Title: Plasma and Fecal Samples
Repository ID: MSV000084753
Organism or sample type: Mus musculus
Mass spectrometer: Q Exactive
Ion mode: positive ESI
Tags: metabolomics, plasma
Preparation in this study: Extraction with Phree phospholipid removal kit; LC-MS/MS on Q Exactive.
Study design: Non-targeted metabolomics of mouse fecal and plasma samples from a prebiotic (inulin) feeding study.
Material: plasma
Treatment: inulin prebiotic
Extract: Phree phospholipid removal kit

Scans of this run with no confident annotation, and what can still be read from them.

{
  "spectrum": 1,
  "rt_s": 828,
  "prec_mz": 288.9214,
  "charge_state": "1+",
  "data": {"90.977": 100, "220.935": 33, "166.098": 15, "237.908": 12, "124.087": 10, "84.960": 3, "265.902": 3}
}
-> Reads as inorganic or metal-containing ion.

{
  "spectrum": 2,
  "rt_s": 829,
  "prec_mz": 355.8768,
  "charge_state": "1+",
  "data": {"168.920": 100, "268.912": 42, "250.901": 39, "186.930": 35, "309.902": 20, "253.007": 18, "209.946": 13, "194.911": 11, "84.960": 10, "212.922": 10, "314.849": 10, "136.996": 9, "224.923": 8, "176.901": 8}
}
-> Reads as inorganic or metal-containing ion.

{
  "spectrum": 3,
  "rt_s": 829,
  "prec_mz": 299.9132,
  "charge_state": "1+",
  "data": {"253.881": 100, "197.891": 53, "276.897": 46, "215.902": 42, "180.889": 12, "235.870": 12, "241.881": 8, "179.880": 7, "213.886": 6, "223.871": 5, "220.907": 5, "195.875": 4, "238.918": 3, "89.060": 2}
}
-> Reads as inorganic or metal-containing ion.

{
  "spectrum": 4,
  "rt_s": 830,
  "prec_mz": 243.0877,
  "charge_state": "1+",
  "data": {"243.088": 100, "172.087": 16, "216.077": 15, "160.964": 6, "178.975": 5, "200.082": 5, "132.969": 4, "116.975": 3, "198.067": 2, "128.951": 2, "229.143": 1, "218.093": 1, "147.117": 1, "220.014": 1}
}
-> Tentatively lumichrome, Cc1cc2nc3[nH]c(=O)[nH]c(=O)c3nc2cc1C (C12H10N4O2, [M+H]+). Class: Pteridines and derivatives.
Possible structures for C12H10N4O2 [M+H]+ (probability): lumichrome, Cc1cc2nc3[nH]c(=O)[nH]c(=O)c3nc2cc1C: 0.65; 8,9-dimethyl-1H-pyrimido[5,4-c]cinnoline-2,4-dione, Cc1cc2nnc3c(=O)[nH]c(=O)[nH]c3c2cc1C: 0.14; 1,8-dimethylbenzo[g]pteridine-2,4-dione, Cc1ccc2nc3c(=O)[nH]c(=O)n(C)c3nc2c1: 0.06; not listed: 0.15
Peak formulas, by exact mass: 243.088: precursor; 216.077: C11H10N3O2+ loss of HCN; 200.082: C11H10N3O+ loss of HNCO; 198.067: C11H8N3O+ loss of CH3NO; 172.087: C10H10N3+ loss of C2HNO2

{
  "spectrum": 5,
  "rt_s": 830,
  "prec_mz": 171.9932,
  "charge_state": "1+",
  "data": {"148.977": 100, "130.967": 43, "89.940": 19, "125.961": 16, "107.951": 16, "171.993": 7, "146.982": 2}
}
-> Reads as inorganic or metal-containing ion.

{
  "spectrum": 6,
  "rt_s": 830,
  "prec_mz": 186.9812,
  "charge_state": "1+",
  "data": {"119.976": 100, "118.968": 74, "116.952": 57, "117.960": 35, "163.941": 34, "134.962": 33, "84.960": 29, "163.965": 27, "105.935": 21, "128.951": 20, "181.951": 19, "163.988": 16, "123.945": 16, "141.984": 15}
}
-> Reads as inorganic or metal-containing ion.

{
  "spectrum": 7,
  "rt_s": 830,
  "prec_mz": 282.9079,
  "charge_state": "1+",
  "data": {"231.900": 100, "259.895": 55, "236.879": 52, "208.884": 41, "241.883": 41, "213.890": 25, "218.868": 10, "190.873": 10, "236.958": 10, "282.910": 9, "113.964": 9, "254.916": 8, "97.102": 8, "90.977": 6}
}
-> Reads as inorganic or metal-containing ion.

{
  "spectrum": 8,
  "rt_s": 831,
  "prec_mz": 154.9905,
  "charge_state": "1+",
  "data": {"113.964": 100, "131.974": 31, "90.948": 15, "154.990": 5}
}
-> Reads as inorganic or metal-containing ion.

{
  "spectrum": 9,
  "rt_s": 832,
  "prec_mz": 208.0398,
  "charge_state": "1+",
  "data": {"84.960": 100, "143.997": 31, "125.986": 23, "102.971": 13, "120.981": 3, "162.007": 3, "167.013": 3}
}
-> Reads as calcium adduct ion (CaC7H10N3O2+).

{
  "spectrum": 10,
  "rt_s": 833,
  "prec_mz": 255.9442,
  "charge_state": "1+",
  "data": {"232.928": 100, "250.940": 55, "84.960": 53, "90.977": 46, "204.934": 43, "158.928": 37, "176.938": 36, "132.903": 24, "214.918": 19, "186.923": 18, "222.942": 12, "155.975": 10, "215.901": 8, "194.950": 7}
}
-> Reads as inorganic or metal-containing ion.

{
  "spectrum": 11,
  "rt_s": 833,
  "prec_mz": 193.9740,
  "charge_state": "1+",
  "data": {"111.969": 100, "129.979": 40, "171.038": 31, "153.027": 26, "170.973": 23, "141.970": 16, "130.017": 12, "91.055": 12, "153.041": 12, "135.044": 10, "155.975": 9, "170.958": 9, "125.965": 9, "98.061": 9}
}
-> Reads as inorganic or metal-containing ion.

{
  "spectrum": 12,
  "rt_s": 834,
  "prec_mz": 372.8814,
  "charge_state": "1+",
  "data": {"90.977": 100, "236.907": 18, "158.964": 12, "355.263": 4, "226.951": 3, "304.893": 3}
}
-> Reads as inorganic or metal-containing ion.

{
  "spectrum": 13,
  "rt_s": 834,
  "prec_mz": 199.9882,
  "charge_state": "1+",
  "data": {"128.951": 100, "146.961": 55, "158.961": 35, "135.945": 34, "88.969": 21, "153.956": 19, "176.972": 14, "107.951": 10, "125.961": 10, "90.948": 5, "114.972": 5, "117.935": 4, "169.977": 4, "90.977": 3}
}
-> Reads as inorganic or metal-containing ion.

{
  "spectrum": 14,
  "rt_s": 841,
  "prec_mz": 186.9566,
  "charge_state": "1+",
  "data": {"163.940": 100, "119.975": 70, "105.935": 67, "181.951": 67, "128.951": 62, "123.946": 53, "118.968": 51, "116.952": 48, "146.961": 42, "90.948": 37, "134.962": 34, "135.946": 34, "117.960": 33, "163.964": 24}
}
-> Reads as inorganic or metal-containing ion.

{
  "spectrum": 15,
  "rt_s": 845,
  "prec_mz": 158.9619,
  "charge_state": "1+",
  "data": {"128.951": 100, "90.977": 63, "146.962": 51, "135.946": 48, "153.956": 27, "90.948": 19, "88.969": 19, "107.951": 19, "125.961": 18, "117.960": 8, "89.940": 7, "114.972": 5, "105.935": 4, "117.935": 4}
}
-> Reads as inorganic or metal-containing ion.

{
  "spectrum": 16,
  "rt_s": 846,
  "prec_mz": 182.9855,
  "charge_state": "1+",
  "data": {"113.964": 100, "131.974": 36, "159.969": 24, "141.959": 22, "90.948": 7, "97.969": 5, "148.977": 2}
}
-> Reads as inorganic or metal-containing ion.

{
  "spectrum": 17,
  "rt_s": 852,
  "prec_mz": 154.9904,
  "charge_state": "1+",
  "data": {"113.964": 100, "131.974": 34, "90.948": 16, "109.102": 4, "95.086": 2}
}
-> Reads as iron adduct ion (FeC4H7N2O+).

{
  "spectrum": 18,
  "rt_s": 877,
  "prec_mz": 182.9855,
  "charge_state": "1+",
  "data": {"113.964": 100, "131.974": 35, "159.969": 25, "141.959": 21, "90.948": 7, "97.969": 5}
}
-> Reads as inorganic or metal-containing ion.
